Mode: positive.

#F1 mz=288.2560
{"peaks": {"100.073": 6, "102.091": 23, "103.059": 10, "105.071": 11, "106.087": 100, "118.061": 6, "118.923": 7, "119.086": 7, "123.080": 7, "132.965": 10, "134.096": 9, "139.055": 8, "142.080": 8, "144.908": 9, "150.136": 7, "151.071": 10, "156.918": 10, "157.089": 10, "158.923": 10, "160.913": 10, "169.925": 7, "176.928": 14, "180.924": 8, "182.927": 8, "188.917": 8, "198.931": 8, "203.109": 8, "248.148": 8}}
Tentative composition C16H34NO3+. Estimated probability 0.68. It comes off at 34 s.
Candidates for C16H33NO3 [M+H]+, with the chance of each: Lauryl diethanolamide, CCCCCCCCCCCC(=O)N(CCO)CCO: 30% | other: 70%
Assigned peaks: m/z 102.091 C5H12NO+ | m/z 105.071 C8H9+ | m/z 106.087 C4H12NO2+ | m/z 119.086 C9H11+ | m/z 123.080 C8H11O+ | m/z 134.096 C9H12N+

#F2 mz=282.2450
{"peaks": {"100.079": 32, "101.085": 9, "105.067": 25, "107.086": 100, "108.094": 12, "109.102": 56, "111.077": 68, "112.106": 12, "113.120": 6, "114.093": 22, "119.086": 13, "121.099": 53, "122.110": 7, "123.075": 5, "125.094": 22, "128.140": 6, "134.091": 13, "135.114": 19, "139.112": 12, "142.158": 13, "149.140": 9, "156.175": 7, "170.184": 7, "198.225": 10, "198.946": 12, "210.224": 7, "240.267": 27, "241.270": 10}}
Tentative composition C17H32NO2+. Some main peaks are unassigned, so the spectrum may be mixed. It comes off at 222 s.

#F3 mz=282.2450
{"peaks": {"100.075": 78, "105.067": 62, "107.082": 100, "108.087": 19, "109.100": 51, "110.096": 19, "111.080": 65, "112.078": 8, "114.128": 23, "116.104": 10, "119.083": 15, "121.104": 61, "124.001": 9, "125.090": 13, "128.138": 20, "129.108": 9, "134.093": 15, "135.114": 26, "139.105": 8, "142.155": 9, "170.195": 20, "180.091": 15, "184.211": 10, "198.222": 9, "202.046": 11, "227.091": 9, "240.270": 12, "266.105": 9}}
Tentative composition C17H32NO2+. Some main peaks are unassigned, so the spectrum may be mixed. It comes off at 223 s.

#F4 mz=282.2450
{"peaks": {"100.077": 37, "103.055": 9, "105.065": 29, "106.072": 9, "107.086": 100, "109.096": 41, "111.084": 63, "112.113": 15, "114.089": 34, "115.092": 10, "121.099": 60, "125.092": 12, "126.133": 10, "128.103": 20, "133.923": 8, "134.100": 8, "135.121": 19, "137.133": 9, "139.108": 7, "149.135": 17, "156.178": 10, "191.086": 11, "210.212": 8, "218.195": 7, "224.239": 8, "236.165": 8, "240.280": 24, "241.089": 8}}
Tentative composition C17H32NO2+. Some main peaks are unassigned, so the spectrum may be mixed. It comes off at 224 s.

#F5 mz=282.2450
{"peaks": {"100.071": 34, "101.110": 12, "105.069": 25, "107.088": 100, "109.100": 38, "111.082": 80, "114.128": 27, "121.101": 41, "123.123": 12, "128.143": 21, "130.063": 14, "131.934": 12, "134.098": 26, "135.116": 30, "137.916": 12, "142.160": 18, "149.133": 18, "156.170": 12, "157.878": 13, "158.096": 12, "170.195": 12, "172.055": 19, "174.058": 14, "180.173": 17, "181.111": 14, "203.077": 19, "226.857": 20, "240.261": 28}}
Tentative composition C17H32NO2+. This scan alone may not settle the call. Some main peaks are unassigned, so the spectrum may be mixed. It comes off at 225 s.

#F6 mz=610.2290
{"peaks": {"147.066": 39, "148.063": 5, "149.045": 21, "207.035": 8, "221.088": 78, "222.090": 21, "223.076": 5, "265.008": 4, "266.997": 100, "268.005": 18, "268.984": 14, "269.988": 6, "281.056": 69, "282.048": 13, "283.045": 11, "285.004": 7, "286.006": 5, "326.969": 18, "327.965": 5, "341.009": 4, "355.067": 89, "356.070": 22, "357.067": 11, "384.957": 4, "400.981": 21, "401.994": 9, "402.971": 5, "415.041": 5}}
Likely siloxane background ion. Estimated probability 0.95. It comes off at 435 s.

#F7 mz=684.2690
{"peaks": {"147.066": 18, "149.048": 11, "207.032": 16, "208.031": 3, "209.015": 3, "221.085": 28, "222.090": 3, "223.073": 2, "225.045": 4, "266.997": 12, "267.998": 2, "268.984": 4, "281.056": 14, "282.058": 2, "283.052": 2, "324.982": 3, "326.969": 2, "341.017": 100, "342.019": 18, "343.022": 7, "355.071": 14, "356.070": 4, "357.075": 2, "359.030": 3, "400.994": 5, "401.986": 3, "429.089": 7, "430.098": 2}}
Likely siloxane background ion. Estimated probability 0.95. It comes off at 506 s.

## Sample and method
Organism or sample type: Gambierdiscus balechii
Study design: Three Gambierdiscus strains from the Philippines were compared for secondary metabolite diversity and 44-methylgambierone production using untargeted UPLC-MS/MS and molecular networking. The design compares two species and strains, with culture replicates injected in DDA mode.
Strain: Gtox112513
Material: dinoflagellate cell extract
Method: DDA UPLC-HRMS/MS
Data set: Global mass spectrometric analysis reveals chemical diversity of secondary metabolites and 44-methylgambierone production in Philippine Gambierdiscus strains
